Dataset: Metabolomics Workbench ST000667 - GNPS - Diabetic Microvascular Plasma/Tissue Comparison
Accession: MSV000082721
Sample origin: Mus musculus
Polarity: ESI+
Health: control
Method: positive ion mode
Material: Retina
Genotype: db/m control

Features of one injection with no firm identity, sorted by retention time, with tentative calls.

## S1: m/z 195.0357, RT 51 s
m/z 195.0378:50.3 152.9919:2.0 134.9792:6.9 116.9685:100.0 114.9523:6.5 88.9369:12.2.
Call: Likely inorganic or metal-containing ion. Confidence 0.80.

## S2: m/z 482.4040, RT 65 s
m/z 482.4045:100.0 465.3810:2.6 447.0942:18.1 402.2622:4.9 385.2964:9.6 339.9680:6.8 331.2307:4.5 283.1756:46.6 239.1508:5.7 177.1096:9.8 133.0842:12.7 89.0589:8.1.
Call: The ion is C25H56NO7+. A better scan would help confirm this.

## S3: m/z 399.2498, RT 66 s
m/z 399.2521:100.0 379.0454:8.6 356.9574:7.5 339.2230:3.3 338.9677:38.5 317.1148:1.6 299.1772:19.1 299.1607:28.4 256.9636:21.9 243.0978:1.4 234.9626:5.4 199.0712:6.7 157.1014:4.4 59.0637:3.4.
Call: Best ion formula, uncertain: C18H40O7P+.

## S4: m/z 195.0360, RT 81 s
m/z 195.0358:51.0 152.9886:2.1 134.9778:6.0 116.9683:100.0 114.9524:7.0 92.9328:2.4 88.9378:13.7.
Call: Likely inorganic or metal-containing ion. Confidence 0.80.

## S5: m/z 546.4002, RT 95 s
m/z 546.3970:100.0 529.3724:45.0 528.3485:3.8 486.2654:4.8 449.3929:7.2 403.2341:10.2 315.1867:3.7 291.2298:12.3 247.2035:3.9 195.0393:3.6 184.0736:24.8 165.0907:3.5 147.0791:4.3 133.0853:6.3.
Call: No formula scored well. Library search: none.

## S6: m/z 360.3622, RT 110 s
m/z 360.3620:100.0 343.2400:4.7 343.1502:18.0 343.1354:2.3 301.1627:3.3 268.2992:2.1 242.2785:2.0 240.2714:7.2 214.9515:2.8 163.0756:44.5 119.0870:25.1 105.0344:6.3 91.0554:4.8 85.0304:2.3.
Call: The ion is C25H46N+. A better scan would help confirm this.

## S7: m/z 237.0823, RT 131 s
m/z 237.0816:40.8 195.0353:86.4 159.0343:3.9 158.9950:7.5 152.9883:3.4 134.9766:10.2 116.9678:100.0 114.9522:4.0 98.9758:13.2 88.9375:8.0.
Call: Reads as calcium adduct ion (CaC8H21O3S+). Confidence 0.93.

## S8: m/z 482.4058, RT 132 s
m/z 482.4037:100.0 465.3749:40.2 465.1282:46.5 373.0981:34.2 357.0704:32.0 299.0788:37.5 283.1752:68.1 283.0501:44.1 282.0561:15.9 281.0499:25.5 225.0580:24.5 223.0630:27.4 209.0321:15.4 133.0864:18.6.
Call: Likely formula C25H52O7 ([M+NH4]+, ion C25H56NO7+).

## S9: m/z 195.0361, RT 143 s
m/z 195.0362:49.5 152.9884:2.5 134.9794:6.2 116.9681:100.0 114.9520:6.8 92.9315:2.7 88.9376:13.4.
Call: Likely inorganic or metal-containing ion. Confidence 0.80.

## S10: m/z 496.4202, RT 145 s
m/z 496.4186:100.0[C26H58NO7+ (precursor)] 479.3947:23.6[C26H55O7+ (loss of NH3)] 376.0547:6.0 283.1756:67.0[C12H27O7+] 239.1463:1.6 239.0051:4.8 195.1239:5.7[C8H19O5+] 184.0686:8.4 177.1254:4.1 177.1118:8.2 133.0872:7.1 89.0610:11.0 59.0622:3.2.
Call: Best ion formula, uncertain: C26H58NO7+. A better scan would help confirm this. Confidence 0.72.
Chance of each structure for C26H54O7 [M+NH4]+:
  3,6,9,12,15,18-Hexaoxadotriacontan-1-ol, CCCCCCCCCCCCCCOCCOCCOCCOCCOCCOCCO: 0.24
  not listed: 0.76

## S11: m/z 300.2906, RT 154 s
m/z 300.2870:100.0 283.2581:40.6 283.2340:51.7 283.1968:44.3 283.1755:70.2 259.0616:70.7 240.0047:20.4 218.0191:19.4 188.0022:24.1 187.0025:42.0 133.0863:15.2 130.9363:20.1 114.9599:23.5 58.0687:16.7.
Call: Best ion formula, uncertain: C18H38NO2+. A better scan would help confirm this. Much of the strong signal is not assigned to this ion.

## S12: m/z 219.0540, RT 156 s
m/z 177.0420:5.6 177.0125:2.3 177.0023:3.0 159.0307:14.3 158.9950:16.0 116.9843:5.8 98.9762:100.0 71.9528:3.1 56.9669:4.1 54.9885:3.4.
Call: Likely metal adduct ion. Confidence 0.60.

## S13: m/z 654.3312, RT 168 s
m/z 654.3325:15.7[C33H54NO8P2+ (precursor)] 637.3032:100.0[C33H51O8P2+ (loss of NH3)] 581.2419:37.5[C29H43O8P2+ (loss of C4H11N)] 525.1804:8.7[C25H35O8P2+] 393.0858:2.6.
Call: Tentatively CC(C)(C)c1ccc(OP2(=O)OCC3(CO2)COP(=O)(Oc2ccc(C(C)(C)C)cc2C(C)(C)C)OC3)c(C(C)(C)C)c1 (C33H50O8P2, [M+NH4]+). Confidence 0.50.
Chance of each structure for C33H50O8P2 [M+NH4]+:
  CC(C)(C)c1ccc(OP2(=O)OCC3(CO2)COP(=O)(Oc2ccc(C(C)(C)C)cc2C(C)(C)C)OC3)c(C(C)(C)C)c1: 0.50
  not listed: 0.50

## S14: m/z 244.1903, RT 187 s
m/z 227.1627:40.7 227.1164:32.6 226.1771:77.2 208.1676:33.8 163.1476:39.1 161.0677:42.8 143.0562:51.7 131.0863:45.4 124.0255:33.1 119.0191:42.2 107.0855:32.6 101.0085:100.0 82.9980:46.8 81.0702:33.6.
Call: Small ions: 81.0702 C6H9+. No formula scored well. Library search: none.

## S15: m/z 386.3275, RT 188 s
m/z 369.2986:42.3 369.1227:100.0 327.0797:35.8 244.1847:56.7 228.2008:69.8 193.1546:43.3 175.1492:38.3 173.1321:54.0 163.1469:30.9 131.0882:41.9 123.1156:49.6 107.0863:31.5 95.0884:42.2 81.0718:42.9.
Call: Small ions: 173.1321 C13H17+, 107.0863 C8H11+. No formula scored well. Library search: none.

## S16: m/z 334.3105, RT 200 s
m/z 334.3105:100.0[C22H40NO+ (precursor)] 317.2856:60.9[C22H37O+ (loss of NH3)] 317.2415:4.1 316.2569:4.4 289.2906:7.1[C21H37+ (loss of CH3NO)] 224.2023:4.8[C14H26NO+] 203.1819:4.3 189.1627:6.5 159.1109:4.7 149.1318:4.7[C11H17+] 123.1185:5.1 109.1023:7.5[C8H13+] 81.0717:11.3 67.0560:9.7.
Call: The ion is C22H40NO+. A better scan would help confirm this. Confidence 0.94.

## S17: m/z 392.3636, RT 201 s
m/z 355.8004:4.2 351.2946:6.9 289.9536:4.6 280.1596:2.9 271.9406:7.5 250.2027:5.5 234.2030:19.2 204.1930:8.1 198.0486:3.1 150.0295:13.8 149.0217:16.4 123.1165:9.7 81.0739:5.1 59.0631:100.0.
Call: Small ions: 150.0295 C6H4N3O2+, 123.1165 C9H15+. No formula scored well. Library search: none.

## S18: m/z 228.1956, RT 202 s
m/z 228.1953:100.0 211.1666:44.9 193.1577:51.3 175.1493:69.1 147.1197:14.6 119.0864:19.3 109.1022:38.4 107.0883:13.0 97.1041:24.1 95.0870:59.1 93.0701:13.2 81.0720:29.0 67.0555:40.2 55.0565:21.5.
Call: The ion is C13H26NO2+. A better scan would help confirm this.

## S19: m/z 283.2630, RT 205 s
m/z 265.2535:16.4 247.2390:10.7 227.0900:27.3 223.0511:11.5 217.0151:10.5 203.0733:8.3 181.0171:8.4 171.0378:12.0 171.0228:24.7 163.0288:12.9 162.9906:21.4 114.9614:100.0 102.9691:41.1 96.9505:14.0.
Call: Best ion formula, uncertain: C18H35O2+. Much of the strong signal is not assigned to this ion.

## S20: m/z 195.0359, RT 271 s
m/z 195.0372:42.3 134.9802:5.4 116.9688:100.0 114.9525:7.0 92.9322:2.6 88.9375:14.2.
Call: Likely inorganic or metal-containing ion. Confidence 0.80.

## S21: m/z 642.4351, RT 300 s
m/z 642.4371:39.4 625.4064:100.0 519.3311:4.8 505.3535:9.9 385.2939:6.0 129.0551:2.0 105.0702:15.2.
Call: Best ion formula, uncertain: C38H60NO7+.

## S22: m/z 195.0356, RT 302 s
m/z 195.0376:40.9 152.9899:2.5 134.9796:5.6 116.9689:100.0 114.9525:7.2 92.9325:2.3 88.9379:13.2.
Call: Likely inorganic or metal-containing ion. Confidence 0.80.

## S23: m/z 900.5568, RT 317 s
m/z 900.5600:15.7[C47H83NO13P+ (precursor)] 883.5372:15.4[C47H80O13P+ (loss of NH3)] 623.5034:100.0.
Call: Likely formula C47H79O13P ([M+NH4]+, ion C47H83NO13P+). Confidence 0.90.

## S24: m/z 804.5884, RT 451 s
m/z 804.5914:100.0[C47H83NO7P+ (precursor)] 802.0113:0.9 786.5864:1.6 663.5679:11.5 536.3132:3.3[C29H47NO6P+] 413.3051:37.5 392.2921:18.7[C20H43NO4P+] 307.2993:1.4 294.3160:1.1.
Call: Tentatively the lipid PE O-42:7 (C47H82NO7P, [M+H]+). Confidence 0.63.

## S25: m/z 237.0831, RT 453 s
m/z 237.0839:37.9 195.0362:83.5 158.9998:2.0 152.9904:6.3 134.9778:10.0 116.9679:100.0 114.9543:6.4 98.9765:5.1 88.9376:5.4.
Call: Reads as calcium adduct ion (CaC8H21O3S+). Confidence 0.93.

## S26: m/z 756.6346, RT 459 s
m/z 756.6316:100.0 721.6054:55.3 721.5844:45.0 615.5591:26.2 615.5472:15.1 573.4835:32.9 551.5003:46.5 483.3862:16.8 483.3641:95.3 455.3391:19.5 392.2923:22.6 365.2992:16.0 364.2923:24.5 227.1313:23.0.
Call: Best ion formula, uncertain: C44H86NO8+. A better scan would help confirm this.

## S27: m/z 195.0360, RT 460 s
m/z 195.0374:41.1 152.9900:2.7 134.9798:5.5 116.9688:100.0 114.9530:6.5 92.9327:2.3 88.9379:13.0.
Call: Likely inorganic or metal-containing ion. Confidence 0.80.

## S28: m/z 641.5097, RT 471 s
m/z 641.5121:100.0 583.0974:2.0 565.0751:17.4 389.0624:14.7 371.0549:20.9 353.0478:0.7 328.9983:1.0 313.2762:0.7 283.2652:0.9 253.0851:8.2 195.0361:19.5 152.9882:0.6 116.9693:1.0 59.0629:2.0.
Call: The ion is C39H70NaO5+. Another ion of the same compound would help confirm this.

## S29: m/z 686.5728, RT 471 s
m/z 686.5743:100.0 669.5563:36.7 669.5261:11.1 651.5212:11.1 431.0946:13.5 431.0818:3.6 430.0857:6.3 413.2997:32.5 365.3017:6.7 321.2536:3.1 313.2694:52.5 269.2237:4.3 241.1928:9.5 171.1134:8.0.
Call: Best ion formula, uncertain: C43H76NO5+. A better scan would help confirm this.
